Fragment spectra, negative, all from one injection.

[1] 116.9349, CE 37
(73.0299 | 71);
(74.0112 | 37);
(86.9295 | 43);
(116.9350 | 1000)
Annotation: Ion formula probably C3H2Br-. Retention 5.3 min.

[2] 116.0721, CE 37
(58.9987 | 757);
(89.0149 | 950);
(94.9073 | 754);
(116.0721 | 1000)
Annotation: Composition C5H10NO2-; not identified further. Some main peaks are unassigned, so the spectrum may be mixed. Retention 5.3 min.

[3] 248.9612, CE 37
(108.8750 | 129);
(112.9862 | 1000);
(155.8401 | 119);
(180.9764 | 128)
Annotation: Likely inorganic or metal-containing ion. Estimated probability 0.65. Retention 5.3 min.

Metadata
Source: Mus musculus
Acquired on: Thermo Q Exactive Plus Orbitrap
Material: primary hepatocytes
Treatment: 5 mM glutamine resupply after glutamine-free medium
Genotype: wild type
Time: 60 min after glutamine
Sample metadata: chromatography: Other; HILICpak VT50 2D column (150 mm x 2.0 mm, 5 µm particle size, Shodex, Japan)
Title: GLS2KO vs WT mouse hepatocytes
Repository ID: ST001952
